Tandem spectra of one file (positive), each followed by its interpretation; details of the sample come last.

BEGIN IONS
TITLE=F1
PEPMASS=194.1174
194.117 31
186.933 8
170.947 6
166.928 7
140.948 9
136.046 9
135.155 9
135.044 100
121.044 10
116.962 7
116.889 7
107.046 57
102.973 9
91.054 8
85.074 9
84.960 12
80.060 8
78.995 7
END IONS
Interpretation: Ion formula C11H16NO2+; adduct and structure open. This scan alone may not settle the call. Eluted at 57 s.
Candidates, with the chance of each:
  (4-carboxyphenyl)methyl-trimethylazanium, C[N+](C)(C)Cc1ccc(C(=O)O)cc1 as [M]+ 13%
  2-phenyl-2-(trimethylazaniumyl)acetate, C[N+](C)(C)C(C(=O)[O-])c1ccccc1 as [M+H]+ 3%
  C[N+](C)(C)CC(=O)c1ccc(O)cc1 as [M]+ (in silico) 3%
  none of these 81%
Peaks:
  194.117 = C11H16NO2+ (precursor)
  135.044 = C8H7O2+ loss of C3H9N
  91.054 = C7H7+

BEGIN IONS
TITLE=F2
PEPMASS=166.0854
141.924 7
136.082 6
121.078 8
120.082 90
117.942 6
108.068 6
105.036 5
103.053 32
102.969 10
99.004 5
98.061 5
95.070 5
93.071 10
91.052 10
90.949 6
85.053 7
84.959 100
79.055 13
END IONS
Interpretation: Best ion formula, uncertain: C9H12NO2+. This scan alone may not settle the call. Eluted at 63 s.

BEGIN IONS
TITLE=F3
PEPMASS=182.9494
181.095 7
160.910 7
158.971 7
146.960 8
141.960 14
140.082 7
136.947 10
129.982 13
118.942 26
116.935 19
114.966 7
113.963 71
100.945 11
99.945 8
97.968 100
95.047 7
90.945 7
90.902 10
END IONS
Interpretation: Reads as inorganic or metal-containing ion. Eluted at 66 s.

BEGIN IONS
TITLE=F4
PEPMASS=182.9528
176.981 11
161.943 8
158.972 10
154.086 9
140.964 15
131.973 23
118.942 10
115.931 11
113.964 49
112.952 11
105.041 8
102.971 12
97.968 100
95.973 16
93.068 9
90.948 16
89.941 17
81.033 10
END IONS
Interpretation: Reads as inorganic or metal-containing ion. Eluted at 70 s.

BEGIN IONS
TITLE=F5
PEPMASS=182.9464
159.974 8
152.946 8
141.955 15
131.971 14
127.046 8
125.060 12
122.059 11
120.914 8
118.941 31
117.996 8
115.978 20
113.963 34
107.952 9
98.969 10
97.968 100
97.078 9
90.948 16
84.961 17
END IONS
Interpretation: Reads as inorganic or metal-containing ion. Eluted at 72 s.

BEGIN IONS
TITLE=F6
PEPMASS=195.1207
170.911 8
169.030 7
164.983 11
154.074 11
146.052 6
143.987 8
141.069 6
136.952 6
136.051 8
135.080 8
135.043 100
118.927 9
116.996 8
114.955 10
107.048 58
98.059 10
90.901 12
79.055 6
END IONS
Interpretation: Ion formula C11H16NO2+; adduct and structure open. The selected precursor is its M+1 isotope peak. Eluted at 80 s.

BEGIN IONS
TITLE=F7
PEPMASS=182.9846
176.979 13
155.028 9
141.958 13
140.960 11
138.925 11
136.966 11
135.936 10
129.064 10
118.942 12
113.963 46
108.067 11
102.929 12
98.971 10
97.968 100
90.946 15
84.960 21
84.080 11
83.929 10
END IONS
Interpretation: Reads as inorganic or metal-containing ion. Eluted at 97 s.

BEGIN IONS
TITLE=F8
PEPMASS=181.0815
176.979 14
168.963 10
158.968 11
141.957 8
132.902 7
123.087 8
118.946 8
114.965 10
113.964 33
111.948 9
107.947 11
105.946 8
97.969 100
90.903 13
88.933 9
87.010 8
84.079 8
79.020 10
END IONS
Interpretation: Reads as inorganic or metal-containing ion. This scan alone may not settle the call. Eluted at 107 s.

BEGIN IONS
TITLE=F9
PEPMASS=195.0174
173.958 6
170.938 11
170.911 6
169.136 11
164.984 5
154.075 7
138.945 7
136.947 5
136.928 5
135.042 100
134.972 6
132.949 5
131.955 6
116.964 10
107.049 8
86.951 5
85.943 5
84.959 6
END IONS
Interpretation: Reads as inorganic or metal-containing ion. Eluted at 115 s.

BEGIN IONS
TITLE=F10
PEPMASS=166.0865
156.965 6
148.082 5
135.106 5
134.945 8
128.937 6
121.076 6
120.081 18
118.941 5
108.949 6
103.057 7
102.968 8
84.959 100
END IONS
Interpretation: Ion formula C9H12NO2+; adduct and structure open. This scan alone may not settle the call. Some main peaks are unassigned, so the spectrum may be mixed. Eluted at 129 s.

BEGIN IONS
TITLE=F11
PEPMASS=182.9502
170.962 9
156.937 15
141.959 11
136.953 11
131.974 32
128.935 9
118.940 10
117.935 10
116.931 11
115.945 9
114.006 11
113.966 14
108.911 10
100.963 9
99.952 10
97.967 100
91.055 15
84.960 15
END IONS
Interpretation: Reads as inorganic or metal-containing ion. Eluted at 134 s.

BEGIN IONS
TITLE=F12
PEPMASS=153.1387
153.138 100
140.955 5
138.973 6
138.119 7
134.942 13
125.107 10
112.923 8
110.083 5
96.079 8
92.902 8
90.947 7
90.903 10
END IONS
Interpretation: Best ion formula, uncertain: C9H17N2+. Eluted at 138 s.

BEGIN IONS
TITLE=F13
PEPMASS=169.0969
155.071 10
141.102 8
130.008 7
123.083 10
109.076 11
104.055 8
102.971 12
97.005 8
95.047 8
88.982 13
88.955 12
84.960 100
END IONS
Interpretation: Best ion formula, uncertain: C8H13N2O2+. This scan alone may not settle the call. Some main peaks are unassigned, so the spectrum may be mixed. Eluted at 157 s.

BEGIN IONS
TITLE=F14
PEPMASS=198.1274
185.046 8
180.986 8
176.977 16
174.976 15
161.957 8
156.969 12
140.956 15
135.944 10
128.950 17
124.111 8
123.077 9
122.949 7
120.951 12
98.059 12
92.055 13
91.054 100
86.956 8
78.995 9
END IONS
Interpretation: Best ion formula, uncertain: C14H16N+. Some main peaks are unassigned, so the spectrum may be mixed. Eluted at 157 s.

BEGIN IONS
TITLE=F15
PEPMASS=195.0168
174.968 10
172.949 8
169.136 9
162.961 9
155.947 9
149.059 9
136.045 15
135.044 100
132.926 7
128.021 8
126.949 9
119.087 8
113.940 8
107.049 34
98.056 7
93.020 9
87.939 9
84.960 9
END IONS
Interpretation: No confident formula. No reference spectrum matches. Eluted at 168 s.

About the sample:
Instrument: maXis
Run type: blank
Method: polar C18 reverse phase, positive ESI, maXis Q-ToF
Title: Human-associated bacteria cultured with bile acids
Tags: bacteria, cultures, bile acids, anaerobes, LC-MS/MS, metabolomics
